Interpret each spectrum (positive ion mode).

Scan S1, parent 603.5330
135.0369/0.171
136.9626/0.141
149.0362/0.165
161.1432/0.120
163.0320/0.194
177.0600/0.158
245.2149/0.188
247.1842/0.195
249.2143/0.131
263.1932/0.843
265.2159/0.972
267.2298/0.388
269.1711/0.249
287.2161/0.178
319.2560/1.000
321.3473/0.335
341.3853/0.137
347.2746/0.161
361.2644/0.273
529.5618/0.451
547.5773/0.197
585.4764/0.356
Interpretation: Tentative composition C39H71O4+. Retention 2991 s.

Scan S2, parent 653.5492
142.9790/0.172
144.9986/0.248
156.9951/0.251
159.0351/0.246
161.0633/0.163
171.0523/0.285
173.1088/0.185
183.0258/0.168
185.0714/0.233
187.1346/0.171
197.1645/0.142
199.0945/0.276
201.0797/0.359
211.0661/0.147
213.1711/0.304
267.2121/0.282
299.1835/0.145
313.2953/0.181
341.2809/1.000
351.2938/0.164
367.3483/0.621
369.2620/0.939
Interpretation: Ion formula C43H73O4+; adduct and structure open. This scan alone may not settle the call. Retention 3011 s.

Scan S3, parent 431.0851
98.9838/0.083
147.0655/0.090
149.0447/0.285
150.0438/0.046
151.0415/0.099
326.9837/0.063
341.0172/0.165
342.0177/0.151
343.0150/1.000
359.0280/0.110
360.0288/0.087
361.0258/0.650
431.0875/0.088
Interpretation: Reads as metal adduct ion. Retention 3016 s.

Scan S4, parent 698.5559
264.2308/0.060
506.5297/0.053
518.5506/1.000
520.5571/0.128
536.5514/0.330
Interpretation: Reads as inorganic or metal-containing ion. Retention 3057 s.

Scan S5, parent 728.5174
146.9817/1.000 = C2H5NaO4P+
147.9851/0.052
523.4716/0.144 = C33H63O4+
524.4752/0.438
545.4540/0.148
546.4570/0.416
670.4498/0.130
Interpretation: C38H76NNaO8P+; most likely C38H76NO8P as [M+Na]+. No structure assigned. Class: Glycerophospholipids. Retention 3081 s.

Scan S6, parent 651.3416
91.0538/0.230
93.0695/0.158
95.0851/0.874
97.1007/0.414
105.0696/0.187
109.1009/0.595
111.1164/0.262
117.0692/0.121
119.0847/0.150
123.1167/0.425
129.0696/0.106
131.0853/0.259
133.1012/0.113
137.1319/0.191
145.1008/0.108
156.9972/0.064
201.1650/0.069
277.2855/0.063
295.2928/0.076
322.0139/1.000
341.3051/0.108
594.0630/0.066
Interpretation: Low-mass fragments fit 145.1008 C11H13+, 137.1319 C10H17+, 133.1012 C10H13+, 131.0853 C10H11+, 129.0696 C10H9+, 123.1167 C9H15+, 117.0692 C9H9+, 111.1164 C8H15+, 109.1009 C8H13+, 105.0696 C8H9+, 97.1007 C7H13+, 95.0851 C7H11+, 93.0695 C7H9+, 91.0538 C7H7+. Commonly read as 91.0538 (benzyl or tropylium), though other structures fit. Candidate ion formulas, none certain: C40H47N2O6+ (88% of fragment height). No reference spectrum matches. Retention 3091 s.

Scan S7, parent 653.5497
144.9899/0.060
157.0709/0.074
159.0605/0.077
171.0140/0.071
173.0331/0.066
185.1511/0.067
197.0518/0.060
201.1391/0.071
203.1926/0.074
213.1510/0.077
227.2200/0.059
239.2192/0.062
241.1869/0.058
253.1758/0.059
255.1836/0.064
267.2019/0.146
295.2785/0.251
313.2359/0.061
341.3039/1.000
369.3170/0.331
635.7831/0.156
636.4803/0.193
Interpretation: Ion formula C43H73O4+; adduct and structure open. This scan alone may not settle the call. Retention 3096 s.

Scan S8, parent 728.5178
146.9816/1.000 = C2H5NaO4P+
523.4713/0.564 = C33H63O4+
545.4536/0.629
669.4461/0.245 = C35H67NaO8P+ (C3H9N lost)
728.5189/0.091 = C38H76NNaO8P+ precursor
Interpretation: C38H76NNaO8P+; most likely C38H76NO8P as [M+Na]+. No structure assigned. Class: Glycerophospholipids. Retention 3099 s.

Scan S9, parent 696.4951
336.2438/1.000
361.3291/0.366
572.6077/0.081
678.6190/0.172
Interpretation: Tentatively the lipid PE 34:3 (C39H72NO8P, [M+H-H2O]+). Retention 3103 s.

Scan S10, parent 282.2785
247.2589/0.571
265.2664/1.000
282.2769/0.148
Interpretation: Tentative composition C18H36NO+. Some main peaks are unassigned, so the spectrum may be mixed. Retention 3104 s.

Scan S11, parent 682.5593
252.2684/0.134 = C17H34N+
264.2682/1.000 = C18H34N+
282.2789/0.118 = C18H36NO+
Interpretation: Likely the lipid HexCer 34:1;O2 (C40H77NO8, [M+H-H2O]+). Retention 3136 s.

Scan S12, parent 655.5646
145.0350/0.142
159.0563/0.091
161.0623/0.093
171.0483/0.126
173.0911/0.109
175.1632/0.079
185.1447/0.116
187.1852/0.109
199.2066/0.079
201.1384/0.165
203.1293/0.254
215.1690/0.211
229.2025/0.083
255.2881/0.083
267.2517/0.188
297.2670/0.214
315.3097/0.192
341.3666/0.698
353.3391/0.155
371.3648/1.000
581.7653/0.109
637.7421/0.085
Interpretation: Ion formula C43H75O4+; adduct and structure open. This scan alone may not settle the call. Retention 3141 s.

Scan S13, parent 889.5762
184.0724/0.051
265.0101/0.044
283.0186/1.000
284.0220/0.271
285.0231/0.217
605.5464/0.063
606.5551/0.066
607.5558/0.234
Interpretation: Tentative composition C47H86O13P+. This ion alone may not settle the call. Retention 3148 s.

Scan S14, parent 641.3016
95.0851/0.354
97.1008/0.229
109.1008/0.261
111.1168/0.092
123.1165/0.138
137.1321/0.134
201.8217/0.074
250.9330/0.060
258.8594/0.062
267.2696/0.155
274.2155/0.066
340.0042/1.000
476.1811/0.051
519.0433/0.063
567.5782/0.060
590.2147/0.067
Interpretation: Low-mass fragments fit 137.1321 C10H17+, 123.1165 C9H15+, 111.1168 C8H15+, 109.1008 C8H13+, 97.1008 C7H13+, 95.0851 C7H11+. No formula scored well. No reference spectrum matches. Retention 3169 s.

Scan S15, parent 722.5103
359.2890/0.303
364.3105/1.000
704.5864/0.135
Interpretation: Ion formula C41H73NO7P+; adduct and structure open. Class: Glycerophospholipids. This scan alone may not settle the call. Retention 3184 s.

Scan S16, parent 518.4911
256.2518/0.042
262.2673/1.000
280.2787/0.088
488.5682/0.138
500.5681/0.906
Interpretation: Ion formula C34H64NO2+; adduct and structure open. This scan alone may not settle the call. Some main peaks are unassigned, so the spectrum may be mixed. Retention 3188 s.

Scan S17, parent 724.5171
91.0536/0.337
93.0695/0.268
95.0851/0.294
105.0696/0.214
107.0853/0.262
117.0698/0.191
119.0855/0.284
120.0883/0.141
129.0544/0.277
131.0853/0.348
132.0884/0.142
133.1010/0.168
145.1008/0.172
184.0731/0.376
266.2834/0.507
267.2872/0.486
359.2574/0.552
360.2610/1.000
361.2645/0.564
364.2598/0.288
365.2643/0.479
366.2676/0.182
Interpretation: Tentative composition C41H73NO7P+. Class: Glycerophospholipids. What was isolated is the M+2 isotope of that ion. Retention 3190 s.

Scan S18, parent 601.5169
93.0695/0.127 = C7H9+
95.0852/0.434 = C7H11+
97.1008/0.144 = C7H13+
107.0853/0.124 = C8H11+
109.1009/0.293 = C8H13+
111.1166/0.092 = C8H15+
121.1010/0.263 = C9H13+
123.1166/0.188 = C9H15+
133.1010/0.074 = C10H13+
135.1167/0.238 = C10H15+
137.1322/0.090 = C10H17+
147.1167/0.050 = C11H15+
149.1323/0.137 = C11H17+
151.1479/0.055 = C11H19+
153.1272/0.056 = C10H17O+
161.1325/0.071 = C12H17+
163.1479/0.077 = C12H19+
175.1479/0.066 = C13H19+
247.2420/0.078 = C18H31+
263.2370/0.161 = C18H31O+
265.2522/0.204 = C18H33O+
601.5183/1.000 = C39H69O4+ precursor
Interpretation: C39H69O4+; most likely C39H70O5 as [M+H-H2O]+. No structure assigned. Retention 3259 s.

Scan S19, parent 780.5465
146.9816/0.294 = C2H5NaO4P+
184.0731/1.000
339.2889/0.120 = C21H39O3+
575.5026/0.167 = C37H67O4+
597.4841/0.521
625.5177/0.260
639.5258/0.074
721.4761/0.247 = C39H71NaO8P+ (C3H9N lost)
780.5506/0.130 = C42H80NNaO8P+ precursor
Interpretation: Tentative composition C42H80NNaO8P+. Class: Glycerophospholipids. Retention 3271 s.

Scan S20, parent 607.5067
91.0538/0.143 = C7H7+
93.0694/0.316 = C7H9+
95.0850/0.595 = C7H11+
97.0643/0.203 = C6H9O+
97.1008/0.286 = C7H13+
105.0697/0.084 = C8H9+
107.0853/0.273 = C8H11+
109.1008/0.418 = C8H13+
111.1162/0.161 = C8H15+
117.0694/0.075 = C9H9+
119.0852/0.088 = C9H11+
121.1010/0.410 = C9H13+
123.1166/0.156 = C9H15+
131.0851/0.128 = C10H11+
135.1167/0.280 = C10H15+
149.1321/0.083 = C11H17+
163.1482/0.064 = C12H19+
266.2560/0.061
279.2676/1.000 = C19H35O+
439.2018/0.072
495.2633/0.210
607.5010/0.198 = C41H67O3+ precursor
Interpretation: Tentative composition C41H67O3+. Retention 3277 s.

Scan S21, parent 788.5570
146.9817/0.272 = C2H5NaO4P+
164.0082/0.081 = C2H8NNaO4P+
184.0732/0.421
185.0768/0.074
186.0775/0.051
279.2679/0.065 = C19H35O+
583.5082/0.065 = C39H67O3+
603.5344/0.070 = C39H71O4+
605.4897/0.343
625.5175/0.044
647.5005/0.238
729.4818/1.000 = C41H71NaO7P+ (C3H9N lost)
745.4783/0.067
788.5547/0.180 = C44H80NNaO7P+ precursor
Interpretation: Likely the lipid PC O-36:5 (C44H80NO7P, [M+Na]+). Retention 3294 s.

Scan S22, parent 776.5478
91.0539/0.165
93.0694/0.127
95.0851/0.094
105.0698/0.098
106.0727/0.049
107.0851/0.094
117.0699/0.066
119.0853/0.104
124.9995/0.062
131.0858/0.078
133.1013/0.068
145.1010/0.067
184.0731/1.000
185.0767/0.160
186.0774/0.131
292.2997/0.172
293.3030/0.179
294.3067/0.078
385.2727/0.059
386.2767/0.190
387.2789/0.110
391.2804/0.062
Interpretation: Tentative composition C45H77NO7P+. What was isolated is the M+2 isotope of that ion. Retention 3298 s.

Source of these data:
Species: Homo sapiens
MS platform: LTQ Orbitrap Velos
Sample: treatment: MERS-CoV delta35 mutant infection; method: lipidomics, positive mode; time: 3 hours; material: Calu-3 2B4 cells
Title: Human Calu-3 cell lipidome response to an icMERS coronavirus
